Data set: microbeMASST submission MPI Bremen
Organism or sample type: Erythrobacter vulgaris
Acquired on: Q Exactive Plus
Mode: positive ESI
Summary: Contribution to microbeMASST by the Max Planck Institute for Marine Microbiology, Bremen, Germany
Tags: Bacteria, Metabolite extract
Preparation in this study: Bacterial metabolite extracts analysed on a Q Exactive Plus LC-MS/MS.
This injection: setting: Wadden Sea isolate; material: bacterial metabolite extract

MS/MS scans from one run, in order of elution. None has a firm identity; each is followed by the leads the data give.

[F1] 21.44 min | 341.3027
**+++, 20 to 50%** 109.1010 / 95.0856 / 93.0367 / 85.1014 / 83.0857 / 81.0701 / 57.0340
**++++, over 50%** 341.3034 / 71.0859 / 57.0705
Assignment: Probably MG 18:0, C21H42O4, as [M+H-H2O]+. (p = 0.80).
Peak assignments: 341.3034 C21H41O3+ (precursor); 109.1010 C8H13+; 95.0856 C7H11+; 85.1014 C6H13+; 83.0857 C6H11+; 81.0701 C6H9+; 71.0859 C5H11+; 57.0705 C4H9+; 57.0340 C3H5O+

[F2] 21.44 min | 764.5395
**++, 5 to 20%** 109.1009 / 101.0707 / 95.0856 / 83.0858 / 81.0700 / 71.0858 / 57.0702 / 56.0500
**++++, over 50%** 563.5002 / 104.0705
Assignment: Tentative composition C40H79NO10P+. Likely class: Glycerophospholipids. This scan alone may not settle the call. (p = 0.90).
Peak assignments: 563.5002 C36H67O4+; 109.1009 C8H13+; 95.0856 C7H11+; 83.0858 C6H11+; 81.0700 C6H9+; 71.0858 C5H11+; 57.0702 C4H9+

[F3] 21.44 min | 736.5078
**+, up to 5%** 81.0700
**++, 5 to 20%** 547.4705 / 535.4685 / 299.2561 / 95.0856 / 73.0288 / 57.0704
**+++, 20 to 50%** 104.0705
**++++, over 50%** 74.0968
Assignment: Tentative composition C38H75NO10P+. This ion alone may not settle the call. (p = 0.54).
Peak assignments: 547.4705 C35H63O4+ (loss of C3H12NO6P); 95.0856 C7H11+; 73.0288 C3H5O2+; 57.0704 C4H9+
